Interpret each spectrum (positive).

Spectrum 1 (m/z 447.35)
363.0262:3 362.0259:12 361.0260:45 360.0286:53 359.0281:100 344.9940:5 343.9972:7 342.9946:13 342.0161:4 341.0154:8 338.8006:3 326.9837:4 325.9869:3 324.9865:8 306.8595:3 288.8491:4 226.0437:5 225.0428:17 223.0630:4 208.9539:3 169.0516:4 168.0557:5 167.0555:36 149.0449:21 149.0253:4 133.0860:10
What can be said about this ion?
Likely siloxane background ion. (p = 0.95). tR 593 s.

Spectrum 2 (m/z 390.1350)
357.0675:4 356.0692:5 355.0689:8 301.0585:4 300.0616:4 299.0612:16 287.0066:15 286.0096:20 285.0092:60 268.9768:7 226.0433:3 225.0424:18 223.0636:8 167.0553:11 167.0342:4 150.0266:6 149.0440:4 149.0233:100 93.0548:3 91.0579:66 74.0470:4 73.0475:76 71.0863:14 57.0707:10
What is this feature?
Likely siloxane background ion. (p = 0.95). tR 598 s.

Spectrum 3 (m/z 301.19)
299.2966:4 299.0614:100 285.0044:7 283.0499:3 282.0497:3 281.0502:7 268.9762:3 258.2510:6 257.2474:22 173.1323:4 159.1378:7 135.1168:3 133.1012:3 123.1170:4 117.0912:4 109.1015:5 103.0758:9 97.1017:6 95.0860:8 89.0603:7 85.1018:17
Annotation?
By mass alone: 109.1015 C8H13+, 103.0758 C5H11O2+, 97.1017 C7H13+, 95.0860 C7H11+, 89.0603 C4H9O2+, 85.1018 C6H13+. No confident formula. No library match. tR 596 s.

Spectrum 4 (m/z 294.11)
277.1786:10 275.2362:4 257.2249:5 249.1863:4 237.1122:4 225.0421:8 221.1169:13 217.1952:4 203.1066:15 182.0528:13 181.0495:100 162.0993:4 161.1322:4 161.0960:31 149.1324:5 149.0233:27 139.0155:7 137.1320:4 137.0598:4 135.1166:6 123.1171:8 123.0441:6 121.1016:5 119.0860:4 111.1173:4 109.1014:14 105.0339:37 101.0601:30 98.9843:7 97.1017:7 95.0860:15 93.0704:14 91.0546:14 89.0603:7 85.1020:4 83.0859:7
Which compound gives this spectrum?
Likely iron adduct ion: FeC9H24N3O4+. This scan alone may not settle the call. (p = 0.71). tR 598 s.

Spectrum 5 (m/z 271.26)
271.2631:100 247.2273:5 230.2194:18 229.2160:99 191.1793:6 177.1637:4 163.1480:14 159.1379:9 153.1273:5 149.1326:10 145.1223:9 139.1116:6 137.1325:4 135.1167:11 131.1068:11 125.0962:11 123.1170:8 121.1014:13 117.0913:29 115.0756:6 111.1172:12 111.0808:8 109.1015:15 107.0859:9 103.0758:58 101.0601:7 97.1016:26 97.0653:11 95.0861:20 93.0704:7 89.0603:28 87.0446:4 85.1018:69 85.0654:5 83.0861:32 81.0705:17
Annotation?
No confident formula. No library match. tR 592 s.

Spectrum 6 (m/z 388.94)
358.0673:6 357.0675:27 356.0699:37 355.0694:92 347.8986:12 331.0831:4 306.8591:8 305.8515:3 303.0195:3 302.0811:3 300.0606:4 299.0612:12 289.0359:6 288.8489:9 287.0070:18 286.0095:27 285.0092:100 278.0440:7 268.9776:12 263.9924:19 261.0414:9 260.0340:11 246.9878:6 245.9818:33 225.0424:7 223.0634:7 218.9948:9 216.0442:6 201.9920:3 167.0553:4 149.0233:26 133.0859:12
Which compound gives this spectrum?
Likely siloxane background ion. (p = 0.95). tR 597 s.

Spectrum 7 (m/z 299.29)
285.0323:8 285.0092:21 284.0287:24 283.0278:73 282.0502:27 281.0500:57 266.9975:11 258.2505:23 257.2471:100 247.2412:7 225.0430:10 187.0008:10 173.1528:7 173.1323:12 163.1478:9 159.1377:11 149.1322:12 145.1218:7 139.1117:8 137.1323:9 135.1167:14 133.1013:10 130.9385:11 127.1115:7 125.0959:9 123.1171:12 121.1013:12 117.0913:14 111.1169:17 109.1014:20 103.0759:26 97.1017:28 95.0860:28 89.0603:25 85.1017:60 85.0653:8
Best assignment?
By mass alone: 97.1017 C7H13+, 95.0860 C7H11+, 89.0603 C4H9O2+, 85.1017 C6H13+, 85.0653 C5H9O+. No confident formula. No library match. tR 593 s.

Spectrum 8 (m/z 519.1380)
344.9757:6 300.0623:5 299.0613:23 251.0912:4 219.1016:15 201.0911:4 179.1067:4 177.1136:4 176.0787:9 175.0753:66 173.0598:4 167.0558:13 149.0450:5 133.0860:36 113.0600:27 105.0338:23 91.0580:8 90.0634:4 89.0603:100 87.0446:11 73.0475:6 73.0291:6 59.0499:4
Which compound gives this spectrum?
Likely metal adduct ion. (p = 0.79). tR 601 s.

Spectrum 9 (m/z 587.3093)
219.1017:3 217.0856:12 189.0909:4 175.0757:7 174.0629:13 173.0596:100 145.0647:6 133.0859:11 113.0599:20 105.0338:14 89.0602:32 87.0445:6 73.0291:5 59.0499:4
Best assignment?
By mass alone: 113.0599 C6H9O2+, 89.0602 C4H9O2+, 87.0445 C4H7O2+. No confident formula. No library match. tR 597 s.

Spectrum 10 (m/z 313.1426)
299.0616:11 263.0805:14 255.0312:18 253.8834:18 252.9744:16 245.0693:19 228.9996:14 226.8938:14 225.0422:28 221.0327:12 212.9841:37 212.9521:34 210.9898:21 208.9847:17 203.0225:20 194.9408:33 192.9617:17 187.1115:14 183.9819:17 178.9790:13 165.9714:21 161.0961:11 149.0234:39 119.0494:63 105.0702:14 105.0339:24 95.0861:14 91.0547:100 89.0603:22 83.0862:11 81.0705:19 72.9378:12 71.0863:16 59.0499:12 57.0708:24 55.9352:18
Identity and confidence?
By mass alone: 105.0702 C8H9+, 95.0861 C7H11+, 91.0547 C7H7+, 89.0603 C4H9O2+, 83.0862 C6H11+, 81.0705 C6H9+, 71.0863 C5H11+, 59.0499 C3H7O+. No confident formula. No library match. tR 594 s.

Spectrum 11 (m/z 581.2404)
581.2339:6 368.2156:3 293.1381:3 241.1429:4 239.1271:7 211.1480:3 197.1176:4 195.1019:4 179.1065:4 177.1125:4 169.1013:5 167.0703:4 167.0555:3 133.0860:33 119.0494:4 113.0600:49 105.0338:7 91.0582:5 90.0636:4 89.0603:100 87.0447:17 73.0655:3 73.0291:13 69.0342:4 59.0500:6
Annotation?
By mass alone: 113.0600 C6H9O2+, 89.0603 C4H9O2+, 87.0447 C4H7O2+, 73.0291 C3H5O2+, 59.0500 C3H7O+. No confident formula. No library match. tR 595 s.

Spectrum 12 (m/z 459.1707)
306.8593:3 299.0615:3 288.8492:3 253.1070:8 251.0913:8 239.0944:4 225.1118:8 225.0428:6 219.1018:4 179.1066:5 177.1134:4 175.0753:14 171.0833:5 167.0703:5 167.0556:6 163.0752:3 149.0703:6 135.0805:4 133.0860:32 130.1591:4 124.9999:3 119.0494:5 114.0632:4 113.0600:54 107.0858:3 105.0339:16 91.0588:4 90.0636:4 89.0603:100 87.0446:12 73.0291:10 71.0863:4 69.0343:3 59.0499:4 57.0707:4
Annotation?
By mass alone: 113.0600 C6H9O2+, 89.0603 C4H9O2+, 87.0446 C4H7O2+, 73.0291 C3H5O2+. No confident formula. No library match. tR 600 s.

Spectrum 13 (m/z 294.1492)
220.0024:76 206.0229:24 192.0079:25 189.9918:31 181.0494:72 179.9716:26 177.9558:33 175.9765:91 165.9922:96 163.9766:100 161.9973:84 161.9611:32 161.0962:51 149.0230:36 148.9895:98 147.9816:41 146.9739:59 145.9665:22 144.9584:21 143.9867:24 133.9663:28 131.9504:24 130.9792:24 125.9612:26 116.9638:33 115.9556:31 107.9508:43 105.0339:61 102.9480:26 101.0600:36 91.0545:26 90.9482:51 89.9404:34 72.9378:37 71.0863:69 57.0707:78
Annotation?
Likely iron adduct ion: FeC13H29NONa+. (p = 0.82). tR 598 s.

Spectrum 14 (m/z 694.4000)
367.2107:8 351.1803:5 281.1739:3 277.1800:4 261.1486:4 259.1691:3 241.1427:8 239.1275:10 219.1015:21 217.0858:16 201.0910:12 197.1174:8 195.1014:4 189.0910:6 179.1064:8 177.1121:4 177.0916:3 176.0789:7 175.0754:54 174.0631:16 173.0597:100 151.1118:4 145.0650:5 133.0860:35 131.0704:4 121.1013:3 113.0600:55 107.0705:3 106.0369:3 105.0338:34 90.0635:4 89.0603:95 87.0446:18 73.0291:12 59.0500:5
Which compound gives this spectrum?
By mass alone: 113.0600 C6H9O2+, 89.0603 C4H9O2+, 87.0446 C4H7O2+, 73.0291 C3H5O2+. No confident formula. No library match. tR 592 s.

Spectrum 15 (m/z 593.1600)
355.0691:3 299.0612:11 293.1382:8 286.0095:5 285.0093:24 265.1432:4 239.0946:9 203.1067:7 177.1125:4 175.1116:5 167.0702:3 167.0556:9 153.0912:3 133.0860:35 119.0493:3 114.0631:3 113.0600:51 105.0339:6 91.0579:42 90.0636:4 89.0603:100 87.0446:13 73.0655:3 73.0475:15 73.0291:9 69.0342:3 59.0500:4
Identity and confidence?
By mass alone: 113.0600 C6H9O2+, 89.0603 C4H9O2+, 87.0446 C4H7O2+, 73.0291 C3H5O2+. No confident formula. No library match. tR 597 s.

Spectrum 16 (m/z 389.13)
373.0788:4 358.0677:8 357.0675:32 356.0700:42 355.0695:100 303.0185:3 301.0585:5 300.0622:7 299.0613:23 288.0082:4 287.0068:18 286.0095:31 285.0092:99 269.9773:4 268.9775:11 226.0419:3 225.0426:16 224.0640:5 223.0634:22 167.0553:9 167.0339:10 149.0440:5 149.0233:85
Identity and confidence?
Likely siloxane background ion. (p = 0.95). tR 599 s.

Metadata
Organism: Theonella swinhoei
Acquired on: Q Exactive
Preparation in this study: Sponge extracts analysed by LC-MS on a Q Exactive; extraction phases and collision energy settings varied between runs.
Study: Theonella swinhoei (white chemotype)
